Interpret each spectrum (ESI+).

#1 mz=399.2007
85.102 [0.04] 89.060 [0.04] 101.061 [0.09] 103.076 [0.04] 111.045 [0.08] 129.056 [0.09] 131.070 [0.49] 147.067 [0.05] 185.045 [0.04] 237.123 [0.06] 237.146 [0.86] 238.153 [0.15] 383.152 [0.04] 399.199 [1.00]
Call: Ion formula probably C18H32NaO8+. Estimated probability 0.75. RT = 197 s.
Peak formulas, by exact mass: 85.102 C6H13+; 89.060 C4H9O2+; 101.061 C5H9O2+; 103.076 C5H11O2+; 111.045 C6H7O2+; 131.070 C6H11O3+; 185.045 C8H9O5+; 237.146 C12H22NaO3+; 399.199 C18H32NaO8+ (precursor)

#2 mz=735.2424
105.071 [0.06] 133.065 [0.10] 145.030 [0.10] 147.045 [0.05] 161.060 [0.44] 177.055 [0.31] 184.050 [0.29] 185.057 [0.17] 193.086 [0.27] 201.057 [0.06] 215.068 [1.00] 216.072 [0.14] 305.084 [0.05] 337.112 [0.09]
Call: Ion formula probably C40H40NaO12+. Estimated probability 0.89. RT = 258 s.
Peak formulas, by exact mass: 133.065 C9H9O+; 161.060 C10H9O2+; 177.055 C10H9O3+; 184.050 C10H9NaO2+•; 185.057 C10H10NaO2+; 193.086 C11H13O3+; 215.068 C11H12NaO3+; 305.084 C10H18NaO9+
Structure candidates for C20H20O6 [2M+Na]+, most likely first: Sinapyl p-coumarate, COc1cc(C=CCOC(=O)C=Cc2ccc(O)cc2)cc(OC)c1O 0.30; something else 0.70

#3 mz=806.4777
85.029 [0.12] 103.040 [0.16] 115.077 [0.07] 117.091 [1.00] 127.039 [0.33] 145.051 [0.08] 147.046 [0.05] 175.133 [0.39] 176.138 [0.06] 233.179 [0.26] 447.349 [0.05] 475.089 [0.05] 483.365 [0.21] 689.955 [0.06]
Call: By mass alone: 127.039 C6H7O3+, 117.091 C6H13O2+, 103.040 C4H7O3+, 85.029 C4H5O2+. RT = 212 s

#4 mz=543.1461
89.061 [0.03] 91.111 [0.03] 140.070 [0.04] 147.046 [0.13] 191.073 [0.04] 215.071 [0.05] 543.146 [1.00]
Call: Formula candidates: C30H22F3N4OS+ 0.15. RT = 263 s

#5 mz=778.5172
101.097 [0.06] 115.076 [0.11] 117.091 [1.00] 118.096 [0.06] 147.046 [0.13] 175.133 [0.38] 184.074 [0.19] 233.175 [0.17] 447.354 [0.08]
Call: By mass alone: 117.091 C6H13O2+, 115.076 C6H11O2+. RT = 227 s

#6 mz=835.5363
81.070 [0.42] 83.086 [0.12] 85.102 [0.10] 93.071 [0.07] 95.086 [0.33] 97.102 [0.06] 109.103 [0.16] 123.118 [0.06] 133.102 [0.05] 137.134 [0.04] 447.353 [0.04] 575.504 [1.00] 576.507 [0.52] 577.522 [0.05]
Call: Likely formula C43H79O13P ([M+H]+, ion C43H80O13P+). Class: Glycerophospholipids. A better scan would help confirm this. Estimated probability 0.80. RT = 223 s.
Peak formulas, by exact mass: 81.070 C6H9+; 83.086 C6H11+; 85.102 C6H13+; 93.071 C7H9+; 95.086 C7H11+; 97.102 C7H13+; 123.118 C9H15+; 575.504 C37H67O4+; 577.522 C37H69O4+

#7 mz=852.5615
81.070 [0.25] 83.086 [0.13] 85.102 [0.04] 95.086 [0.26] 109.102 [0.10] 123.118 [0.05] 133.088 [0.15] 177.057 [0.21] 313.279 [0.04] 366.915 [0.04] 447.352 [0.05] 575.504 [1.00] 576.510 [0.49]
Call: Ion formula probably C43H83NO13P+. Class: Glycerophospholipids. A better scan would help confirm this. Estimated probability 0.86. RT = 219 s.
Peak formulas, by exact mass: 81.070 C6H9+; 83.086 C6H11+; 85.102 C6H13+; 95.086 C7H11+; 109.102 C8H13+; 177.057 C13H7N+•; 575.504 C37H67O4+

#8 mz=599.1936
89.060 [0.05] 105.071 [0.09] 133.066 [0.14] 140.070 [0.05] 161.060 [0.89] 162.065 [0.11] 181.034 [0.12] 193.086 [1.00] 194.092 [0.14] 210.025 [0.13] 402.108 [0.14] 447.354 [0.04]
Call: By mass alone: 105.071 C8H9+, 89.060 C4H9O2+. RT = 200 s

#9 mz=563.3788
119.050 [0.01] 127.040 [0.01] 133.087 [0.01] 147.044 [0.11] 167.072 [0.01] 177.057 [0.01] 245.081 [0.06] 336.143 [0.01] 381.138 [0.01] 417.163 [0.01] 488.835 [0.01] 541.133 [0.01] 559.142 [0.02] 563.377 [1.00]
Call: Composition C27H56NaO10+; not identified further. This ion alone may not settle the call. RT = 248 s

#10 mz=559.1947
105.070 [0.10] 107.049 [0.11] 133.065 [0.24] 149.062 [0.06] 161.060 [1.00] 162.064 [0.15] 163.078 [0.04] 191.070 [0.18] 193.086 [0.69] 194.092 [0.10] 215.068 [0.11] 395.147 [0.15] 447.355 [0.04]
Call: By mass alone: 107.049 C7H7O+, 105.070 C8H9+. RT = 276 s

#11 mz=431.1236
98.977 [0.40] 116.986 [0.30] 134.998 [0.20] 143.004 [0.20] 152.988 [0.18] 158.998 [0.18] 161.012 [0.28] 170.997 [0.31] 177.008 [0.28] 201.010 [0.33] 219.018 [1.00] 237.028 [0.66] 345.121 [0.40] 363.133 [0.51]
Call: No confident match or formula. RT = 205 s

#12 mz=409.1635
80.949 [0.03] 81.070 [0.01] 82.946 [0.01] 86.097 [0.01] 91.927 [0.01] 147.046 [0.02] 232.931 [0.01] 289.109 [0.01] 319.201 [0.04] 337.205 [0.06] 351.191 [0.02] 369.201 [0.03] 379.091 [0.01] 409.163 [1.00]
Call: By mass alone: 86.097 C5H12N+, 81.070 C6H9+. Often a marker: 86.097 (leucine or isoleucine immonium); isomers are possible. RT = 270 s

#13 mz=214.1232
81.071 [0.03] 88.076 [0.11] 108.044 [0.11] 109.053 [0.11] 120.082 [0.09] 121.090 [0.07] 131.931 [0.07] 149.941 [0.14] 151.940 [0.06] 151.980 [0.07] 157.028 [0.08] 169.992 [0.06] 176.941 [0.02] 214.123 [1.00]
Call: Likely formula C14H15NO ([M+H]+, ion C14H16NO+). RT = 279 s

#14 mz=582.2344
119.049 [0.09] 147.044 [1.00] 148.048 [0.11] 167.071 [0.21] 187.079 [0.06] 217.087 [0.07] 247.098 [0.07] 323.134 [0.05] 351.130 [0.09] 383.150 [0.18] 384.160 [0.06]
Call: Likely formula C31H32O10 ([M+NH4]+, ion C31H36NO10+). Estimated probability 0.77. RT = 240 s.
Peak formulas, by exact mass: 119.049 C8H7O+; 147.044 C9H7O2+; 167.071 C9H11O3+; 217.087 C13H13O3+; 247.098 C14H15O4+; 323.134 C13H23O9+; 351.130 C14H23O10+; 383.150 C22H23O6+; 384.160 C25H22NO3+

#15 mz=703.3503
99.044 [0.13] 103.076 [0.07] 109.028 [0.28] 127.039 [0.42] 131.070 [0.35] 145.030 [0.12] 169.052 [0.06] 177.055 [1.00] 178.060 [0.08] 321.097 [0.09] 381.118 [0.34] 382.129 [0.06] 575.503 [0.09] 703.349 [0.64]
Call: Formula candidates: C40H46F3N4O4+ 0.83. The first would be C40H45F3N4O4 as [M+H]+. If C40H46F3N4O4+: fragment formulas: 321.097 C15H12F3N4O+, 177.055 C10H9O3+, 169.052 C6H6FN4O+, 131.070 C6H11O3+, 127.039 C6H7O3+, 109.028 C6H5O2+, 99.044 C5H7O2+. RT = 203 s

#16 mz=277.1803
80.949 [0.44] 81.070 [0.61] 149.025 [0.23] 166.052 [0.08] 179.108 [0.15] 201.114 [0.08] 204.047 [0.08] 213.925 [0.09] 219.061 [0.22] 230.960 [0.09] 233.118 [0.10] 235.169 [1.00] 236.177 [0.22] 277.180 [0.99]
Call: Likely formula C17H24O3 ([M+H]+, ion C17H25O3+). Estimated probability 0.81. RT = 208 s.
Peak formulas, by exact mass: 81.070 C6H9+; 233.118 C14H17O3+ (loss of C3H8); 235.169 C15H23O2+ (loss of C2H2O); 236.177 C15H24O2+•; 277.180 C17H25O3+ (precursor)
Structure candidates for C17H24O3 [M+H]+, most likely first: Onchidal, C=C1CCCC(C)(C)C1CC=C(C=O)C=COC(C)=O 0.31; (3-formyl-7,11-dimethyldodeca-1,3,6,10-tetraenyl) acetate, CC(=O)OC=CC(C=O)=CCC=C(C)CCC=C(C)C 0.21; something else 0.48

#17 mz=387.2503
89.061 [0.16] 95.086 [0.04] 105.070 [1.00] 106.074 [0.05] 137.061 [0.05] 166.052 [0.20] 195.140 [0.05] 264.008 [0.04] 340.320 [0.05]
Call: Ion formula probably C22H36NaO4+. This ion alone may not settle the call. Estimated probability 0.72. RT = 254 s.
Peak formulas, by exact mass: 95.086 C7H11+; 105.070 C8H9+; 137.061 C8H9O2+

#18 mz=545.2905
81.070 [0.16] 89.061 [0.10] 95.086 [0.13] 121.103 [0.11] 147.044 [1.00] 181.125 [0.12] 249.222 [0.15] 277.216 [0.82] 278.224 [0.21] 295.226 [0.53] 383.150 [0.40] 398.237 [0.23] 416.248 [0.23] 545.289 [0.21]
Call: Losses from the precursor: C5H7NO3 to 416.248. By mass alone: 81.070 C6H9+. RT = 248 s

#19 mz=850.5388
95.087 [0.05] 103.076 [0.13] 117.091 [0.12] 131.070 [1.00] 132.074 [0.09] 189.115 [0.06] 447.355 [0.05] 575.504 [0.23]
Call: By mass alone: 131.070 C6H11O3+, 117.091 C6H13O2+, 103.076 C5H11O2+. RT = 242 s

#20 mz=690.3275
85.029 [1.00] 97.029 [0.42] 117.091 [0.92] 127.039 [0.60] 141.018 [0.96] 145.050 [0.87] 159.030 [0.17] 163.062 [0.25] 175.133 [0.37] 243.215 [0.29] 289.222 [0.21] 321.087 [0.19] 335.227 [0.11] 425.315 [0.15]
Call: By mass alone: 127.039 C6H7O3+, 117.091 C6H13O2+, 97.029 C5H5O2+, 85.029 C4H5O2+. RT = 199 s

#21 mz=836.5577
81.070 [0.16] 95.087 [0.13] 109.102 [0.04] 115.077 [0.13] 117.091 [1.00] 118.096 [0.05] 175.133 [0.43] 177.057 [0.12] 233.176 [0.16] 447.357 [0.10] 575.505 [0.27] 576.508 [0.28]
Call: By mass alone: 117.091 C6H13O2+, 81.070 C6H9+. RT = 239 s

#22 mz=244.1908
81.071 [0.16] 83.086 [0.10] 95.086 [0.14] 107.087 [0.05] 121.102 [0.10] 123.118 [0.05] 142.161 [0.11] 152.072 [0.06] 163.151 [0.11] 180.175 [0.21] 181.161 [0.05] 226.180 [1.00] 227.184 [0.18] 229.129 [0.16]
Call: [M+H]+ of C13H25NO3: N-Undecanoylglycine, CCCCCCCCCCC(=O)NCC(=O)O, or an isomer much like it. A better scan would help confirm this. Estimated probability 0.93. RT = 224 s.
Peak formulas, by exact mass: 81.071 C6H9+; 83.086 C6H11+; 95.086 C7H11+; 107.087 C8H11+; 180.175 C12H22N+ (loss of CH2O2 + H2O); 226.180 C13H24NO2+ (loss of H2O)
Structure candidates for C13H25NO3 [M+H]+, most likely first: N-Undecanoylglycine, CCCCCCCCCCC(=O)NCC(=O)O 0.93; something else 0.07

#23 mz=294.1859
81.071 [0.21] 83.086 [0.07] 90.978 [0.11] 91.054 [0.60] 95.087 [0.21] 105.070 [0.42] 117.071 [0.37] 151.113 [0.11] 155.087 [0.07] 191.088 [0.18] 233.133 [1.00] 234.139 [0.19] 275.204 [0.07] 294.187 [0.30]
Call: Ion formula probably C20H24NO+. A better scan would help confirm this. Estimated probability 0.70. RT = 235 s.
Peak formulas, by exact mass: 81.071 C6H9+; 83.086 C6H11+; 91.054 C7H7+; 105.070 C8H9+; 155.087 C12H11+; 233.133 C18H17+ (loss of C2H7NO); 294.187 C20H24NO+ (precursor)

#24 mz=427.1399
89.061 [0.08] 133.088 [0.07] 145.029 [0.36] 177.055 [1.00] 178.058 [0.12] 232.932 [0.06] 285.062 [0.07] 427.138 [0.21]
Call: Ion formula probably C23H23O8+. Estimated probability 0.84. RT = 232 s.
Peak formulas, by exact mass: 89.061 C4H9O2+; 145.029 C9H5O2+; 177.055 C10H9O3+; 285.062 C12H13O8+; 427.138 C23H23O8+ (precursor)
Structure candidates, most likely first: Diferuloyl glycerol, COc1cc(C=CC(=O)OCC(O)COC(=O)C=Cc2ccc(O)c(OC)c2)ccc1O as [M+H-H2O]+ 0.24; COc1cc(C=CC(=O)C(CC(=O)O)=C(O)C=Cc2ccc(O)c(OC)c2)ccc1O as [M+H]+ 0.05; 1,2-diferuloyl-glycerol, COc1cc(C=CC(=O)OCC(CO)OC(=O)C=Cc2ccc(O)c(OC)c2)ccc1O as [M+H-H2O]+ 0.04; something else 0.67

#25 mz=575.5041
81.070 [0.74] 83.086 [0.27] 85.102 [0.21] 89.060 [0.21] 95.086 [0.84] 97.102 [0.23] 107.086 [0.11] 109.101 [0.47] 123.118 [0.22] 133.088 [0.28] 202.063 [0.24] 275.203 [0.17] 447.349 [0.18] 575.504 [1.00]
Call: Ion formula probably C37H67O4+. This spectrum alone may not be enough to confirm it. Estimated probability 0.66. RT = 219 s.
Peak formulas, by exact mass: 81.070 C6H9+; 83.086 C6H11+; 85.102 C6H13+; 95.086 C7H11+; 97.102 C7H13+; 107.086 C8H11+; 109.101 C8H13+; 447.349 C28H47O4+; 575.504 C37H67O4+ (precursor)

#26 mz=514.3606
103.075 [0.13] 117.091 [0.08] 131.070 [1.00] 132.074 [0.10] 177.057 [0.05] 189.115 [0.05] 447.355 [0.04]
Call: Ion formula probably C24H52NO10+. Estimated probability 0.66. RT = 234 s.
Peak formulas, by exact mass: 103.075 C5H11O2+; 117.091 C6H13O2+; 131.070 C6H11O3+
Structure candidates for C24H48O10 [M+NH4]+, most likely first: CCCCCCOCCOCCOCCOCCOCCOCCOCCOCCC(=O)OC 0.11; something else 0.89

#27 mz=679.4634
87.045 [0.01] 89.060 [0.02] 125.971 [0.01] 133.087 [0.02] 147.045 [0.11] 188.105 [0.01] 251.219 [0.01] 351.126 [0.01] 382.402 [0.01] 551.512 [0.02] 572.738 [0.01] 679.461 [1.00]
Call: [M+Na]+ of C33H68O12; best candidate, uncertain: PPG (11), CC(O)COC(C)COC(C)COC(C)COC(C)COC(C)COC(C)COC(C)COC(C)COC(C)COC(C)CO. Class: Organooxygen compounds. This ion alone may not settle the call. Estimated probability 0.63. RT = 284 s.
Peak formulas, by exact mass: 87.045 C4H7O2+; 89.060 C4H9O2+; 133.087 C6H13O3+; 147.045 C9H7O2+; 351.126 C12H24NaO10+; 679.461 C33H68NaO12+ (precursor)

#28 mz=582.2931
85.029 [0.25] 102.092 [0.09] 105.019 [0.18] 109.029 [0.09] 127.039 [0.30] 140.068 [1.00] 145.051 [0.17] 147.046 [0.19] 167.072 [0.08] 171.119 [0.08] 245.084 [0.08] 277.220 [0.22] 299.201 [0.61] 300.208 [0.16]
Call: By mass alone: 145.051 C7H5N4+, 127.039 C6H7O3+. RT = 234 s

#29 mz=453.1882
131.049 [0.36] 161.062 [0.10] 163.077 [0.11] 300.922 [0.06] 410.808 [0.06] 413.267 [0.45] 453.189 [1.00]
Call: Ion formula probably C24H30NaO7+. This ion alone may not settle the call. RT = 235 s

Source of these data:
Organism or sample type: Zea mays
Instrument: Q-Exactive
Preparation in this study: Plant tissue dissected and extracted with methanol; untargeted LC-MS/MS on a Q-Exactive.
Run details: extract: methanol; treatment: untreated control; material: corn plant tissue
Project: Corn-Bacillus Interaction V
Accession: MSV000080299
